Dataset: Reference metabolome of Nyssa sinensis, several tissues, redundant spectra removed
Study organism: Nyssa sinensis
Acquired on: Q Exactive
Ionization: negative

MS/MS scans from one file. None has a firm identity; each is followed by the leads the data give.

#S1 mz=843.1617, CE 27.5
59.0137 90 C2H3O2-
71.0137 89 C3H3O2-
85.0295 185 C4H5O2-
87.0087 47 C3H3O3-
89.0243 96 C3H5O3-
93.0346 100 C6H5O-
125.0245 159 C6H5O3-
169.0141 215 C7H5O5-
191.0560 999 C7H11O6-
227.0349 61 C13H7O4-
293.0877 105 C11H17O9-
317.0464 104
343.0653 251
345.0392 53
347.0555 69 C20H11O6-
353.0870 89
359.0182 92
371.0554 137
373.0347 104
387.0510 54
389.0658 105
397.0356 51
415.0454 200
505.0971 94
607.1091 214 C30H23O14-
651.0986 480 C31H23O16-
652.1014 69
843.1624 152 C38H35O22- (precursor)
Result: Ion formula probably C38H35O22-. (p = 0.83)

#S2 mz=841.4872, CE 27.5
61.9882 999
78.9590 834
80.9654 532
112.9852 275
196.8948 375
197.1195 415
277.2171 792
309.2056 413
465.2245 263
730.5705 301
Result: Ion formula probably C44H74O13P-.

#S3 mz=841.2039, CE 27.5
71.0138 52 C3H3O2-
83.0138 34
83.0501 39
85.0295 34
93.0345 123 C6H5O-
107.0137 52
109.0293 40 C6H5O2-
111.0087 35
111.0451 158 C6H7O2-
123.0088 149
125.0244 258 C6H5O3-
135.0449 40 C8H7O2-
137.0244 37
139.0036 43
151.0036 107
155.0353 110 C7H7O4-
168.0065 39
169.0141 515 C7H5O5-
173.0450 54 C7H9O5-
191.0560 247 C7H11O6-
192.0062 46
211.0243 101 C9H7O6-
313.0563 34
331.0673 185 C13H15O10-
469.0984 242 C20H21O13-
470.1015 39
487.1092 999 C20H23O14-
488.1120 119
Result: Ion formula probably C36H41O23-. (p = 0.81)

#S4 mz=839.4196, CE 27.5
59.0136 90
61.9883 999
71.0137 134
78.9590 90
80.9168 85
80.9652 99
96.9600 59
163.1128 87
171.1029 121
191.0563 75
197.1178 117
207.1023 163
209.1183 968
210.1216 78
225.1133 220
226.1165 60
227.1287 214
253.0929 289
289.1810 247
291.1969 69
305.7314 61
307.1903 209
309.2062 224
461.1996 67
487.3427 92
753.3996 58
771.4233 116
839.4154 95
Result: Small ions: 171.1029 C9H15O3-, 163.1128 C11H15O-, 71.0137 C3H3O2-, 59.0136 C2H3O2-.

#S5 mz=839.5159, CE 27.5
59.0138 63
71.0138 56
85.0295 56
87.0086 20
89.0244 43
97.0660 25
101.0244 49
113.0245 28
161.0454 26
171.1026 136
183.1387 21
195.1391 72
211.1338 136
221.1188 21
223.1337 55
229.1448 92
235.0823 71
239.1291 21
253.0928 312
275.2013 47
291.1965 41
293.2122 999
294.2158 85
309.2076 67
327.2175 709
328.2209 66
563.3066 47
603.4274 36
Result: Small ions: 85.0295 C4H5O2-, 71.0138 C3H3O2-, 59.0138 C2H3O2-.

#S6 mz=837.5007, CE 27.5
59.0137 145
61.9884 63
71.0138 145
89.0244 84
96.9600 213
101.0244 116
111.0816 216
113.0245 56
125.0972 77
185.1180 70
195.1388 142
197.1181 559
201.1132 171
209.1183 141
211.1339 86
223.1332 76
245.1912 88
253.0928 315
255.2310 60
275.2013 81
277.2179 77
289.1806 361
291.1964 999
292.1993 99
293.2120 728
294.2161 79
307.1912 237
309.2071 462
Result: Small ions: 125.0972 C8H13O-, 113.0245 C5H5O3-, 111.0816 C7H11O-, 101.0244 C4H5O3-, 89.0244 C3H5O3-, 71.0138 C3H3O2-, 59.0137 C2H3O2-.

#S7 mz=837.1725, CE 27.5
59.0137 21
71.0138 33
107.0138 30
123.0090 26
125.0245 330 C6H5O3-
151.0036 20
168.0064 63
169.0142 476 C7H5O5-
170.0180 25
191.0558 188 C7H11O6-
192.0596 25
211.0248 192 C9H7O6-
241.0356 24
271.0457 334 C11H11O8-
272.0489 26
313.0569 87 C13H13O9-
331.0668 45 C13H15O10-
483.0776 999 C20H19O14-
484.0809 134
Result: Likely formula C35H36O21 ([M+HCOO]-, ion C36H37O23-). (p = 0.71)

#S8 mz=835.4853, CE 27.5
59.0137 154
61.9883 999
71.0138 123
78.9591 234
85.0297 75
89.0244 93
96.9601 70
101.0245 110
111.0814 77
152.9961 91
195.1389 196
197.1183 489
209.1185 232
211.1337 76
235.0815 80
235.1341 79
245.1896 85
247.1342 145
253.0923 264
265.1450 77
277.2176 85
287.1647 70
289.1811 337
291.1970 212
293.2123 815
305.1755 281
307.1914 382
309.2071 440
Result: Small ions: 111.0814 C7H11O-, 101.0245 C4H5O3-, 89.0244 C3H5O3-, 85.0297 C4H5O2-, 71.0138 C3H3O2-, 59.0137 C2H3O2-.

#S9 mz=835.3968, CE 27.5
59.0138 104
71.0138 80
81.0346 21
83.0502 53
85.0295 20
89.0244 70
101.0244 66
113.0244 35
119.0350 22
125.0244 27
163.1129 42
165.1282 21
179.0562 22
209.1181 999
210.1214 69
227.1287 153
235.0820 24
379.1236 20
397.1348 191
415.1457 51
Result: Small ions: 101.0244 C4H5O3-, 89.0244 C3H5O3-, 83.0502 C5H7O-, 71.0138 C3H3O2-, 59.0138 C2H3O2-.

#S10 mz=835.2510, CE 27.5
59.0138 217 C2H3O2-
69.0345 240 C4H5O-
71.0137 103 C3H3O2-
85.0296 41 C4H5O2-
89.0244 90 C3H5O3-
95.0502 55 C6H7O-
101.0242 62 C4H5O3-
113.0246 41 C5H5O3-
119.0350 36
121.0660 114 C8H9O-
133.0295 168 C8H5O2-
135.0453 362 C8H7O2-
161.0244 682 C9H5O3-
162.0279 39
165.0554 38
179.0349 209 C9H7O4-
191.0560 127 C7H11O6-
209.0460 24
345.1181 45
389.1087 397 C16H21O11-
390.1127 40
443.1205 27
444.1237 23
445.1345 999 C19H25O12-
446.1379 111
Result: Ion formula probably C35H47O23-. (p = 0.57)

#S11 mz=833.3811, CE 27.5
59.0138 298 C2H3O2-
71.0139 226 C3H3O2-
81.0346 53 C5H5O-
83.0503 99 C5H7O-
85.0294 54 C4H5O2-
87.0089 51 C3H3O3-
89.0244 185 C3H5O3-
97.0294 95 C5H5O2-
101.0244 154 C4H5O3-
109.0659 274 C7H9O-
113.0244 89 C5H5O3-
125.0246 56 C6H5O3-
135.0815 53 C9H11O-
163.1129 202 C11H15O-
207.1025 747 C12H15O3-
209.1182 999 C12H17O3-
210.1216 63
225.1130 391 C12H17O4-
227.1288 119 C12H19O4-
397.1346 253 C15H25O12-
415.1459 94 C15H27O13-
417.2282 61 C24H33O6-
605.2443 63 C27H41O15-
623.2550 81 C27H43O16-
797.3590 126 C39H57O17-
815.3705 198 C39H59O18-
816.3724 54
833.3812 329 C39H61O19- (precursor)
Result: Ion formula probably C39H61O19-. (p = 0.56)

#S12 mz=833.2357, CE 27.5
59.0138 187 C2H3O2-
69.0346 213 C4H5O-
71.0138 108 C3H3O2-
85.0294 22
87.0087 34
89.0244 115 C3H5O3-
95.0502 150 C6H7O-
101.0245 61 C4H5O3-
113.0245 50 C5H5O3-
119.0347 34
121.0297 33
121.0659 46 C8H9O-
139.0402 118 C7H7O3-
147.0815 45 C10H11O-
191.0556 24
191.0715 35
389.1082 24
443.1192 999 C19H23O12-
444.1224 124
Result: Ion formula probably C35H45O23-. (p = 0.57)

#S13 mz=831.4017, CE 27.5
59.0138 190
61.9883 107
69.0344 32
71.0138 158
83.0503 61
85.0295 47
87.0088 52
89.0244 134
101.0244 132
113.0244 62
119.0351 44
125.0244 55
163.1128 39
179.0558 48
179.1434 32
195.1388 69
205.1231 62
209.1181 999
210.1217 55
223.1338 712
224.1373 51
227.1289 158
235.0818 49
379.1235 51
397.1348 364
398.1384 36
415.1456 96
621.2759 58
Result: Small ions: 125.0244 C6H5O3-, 113.0244 C5H5O3-, 101.0244 C4H5O3-, 89.0244 C3H5O3-, 87.0088 C3H3O3-, 83.0503 C5H7O-, 71.0138 C3H3O2-, 59.0138 C2H3O2-.

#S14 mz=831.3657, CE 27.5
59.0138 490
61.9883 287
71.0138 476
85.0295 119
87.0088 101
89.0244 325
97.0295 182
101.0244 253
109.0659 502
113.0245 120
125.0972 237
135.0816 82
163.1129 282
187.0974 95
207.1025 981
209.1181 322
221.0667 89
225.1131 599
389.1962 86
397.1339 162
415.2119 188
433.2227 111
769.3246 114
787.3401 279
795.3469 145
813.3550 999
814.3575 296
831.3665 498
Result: Neutral losses: H2O to 813.3550, 2 H2O to 795.3469. Small ions: 163.1129 C11H15O-, 135.0816 C9H11O-, 125.0972 C8H13O-, 113.0245 C5H5O3-, 109.0659 C7H9O-, 101.0244 C4H5O3-, 97.0295 C5H5O2-, 89.0244 C3H5O3-, 87.0088 C3H3O3-, 85.0295 C4H5O2-, 71.0138 C3H3O2-, 59.0138 C2H3O2-. Often a marker: 89.0244 (lactate); isomers are possible.

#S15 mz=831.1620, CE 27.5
59.0136 30
65.0032 30
69.8924 91
71.0139 35
83.0139 24
85.0295 39
93.0347 25
107.0137 61
109.0297 41 C6H5O2-
121.0290 87 C7H5O2-
125.0243 31
151.0037 330
161.0249 22
163.0038 56
169.0145 33
178.9986 179
191.0562 163 C7H11O6-
245.0458 37
255.0296 32
273.0407 30
275.0182 26
300.9996 56
301.0349 999 C15H9O7-
302.0380 109
341.0289 51
477.0667 604 C21H17O13-
478.0721 94
609.4941 22
Result: Ion formula probably C37H35O22-. (p = 0.63)

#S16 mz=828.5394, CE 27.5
59.0138 36
61.9883 41
78.9591 83 O3P-
88.9881 89 C2HO4-
111.0816 128 C7H11O-
152.9959 45 C3H6O5P-
167.1076 28
171.1026 36
177.1282 25
179.1075 31
195.1391 97 C12H19O2-
247.2062 34
273.1854 21
279.2328 480 C18H31O2-
280.2366 39
291.1965 999 C18H27O3-
292.2000 91
504.3094 115 C25H47NO7P-
Result: Ion formula probably C44H79NO11P-. (p = 0.76)

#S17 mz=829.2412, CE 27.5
59.0139 57 C2H3O2-
71.0137 31
85.0295 68 C4H5O2-
89.0243 28
93.0346 30
133.0296 85 C8H5O2-
134.0373 53
135.0452 944 C8H7O2-
136.0486 46
161.0243 304 C9H5O3-
179.0349 783 C9H7O4-
180.0387 33
191.0560 945 C7H11O6-
192.0594 38
353.0874 95 C16H17O9-
475.1455 999 C20H27O13-
476.1483 124
Result: Likely formula C36H46O22 ([M-H]-, ion C36H45O22-). (p = 0.82)

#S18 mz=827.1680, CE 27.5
59.0139 32
85.0294 116 C4H5O2-
87.0088 40 C3H3O3-
93.0345 122 C6H5O-
111.0452 35
171.0454 37
173.0455 52 C7H9O5-
183.0450 146 C12H7O2-
191.0560 999 C7H11O6-
192.0596 40
198.0319 40
199.0398 244 C12H7O3-
201.0555 93 C12H9O3-
211.0399 210 C13H7O3-
226.0273 46
227.0348 745 C13H7O4-
228.0388 68
229.0513 35
245.0458 49 C13H9O5-
255.0298 338
273.0405 195 C14H9O6-
299.0205 45
447.0930 87 C21H19O11-
491.0827 492 C22H19O13-
492.0884 58
665.1349 550 C29H29O18-
666.1382 80
827.1622 70 C38H35O21- (precursor)
Result: Likely formula C38H36O21 ([M-H]-, ion C38H35O21-). (p = 0.76)

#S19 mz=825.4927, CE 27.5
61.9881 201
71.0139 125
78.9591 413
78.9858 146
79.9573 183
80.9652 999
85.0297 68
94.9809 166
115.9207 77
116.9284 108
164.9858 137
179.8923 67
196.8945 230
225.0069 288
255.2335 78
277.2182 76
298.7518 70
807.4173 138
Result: Ion formula probably C44H74O12P-. Some main peaks are unassigned, so the spectrum may be mixed.
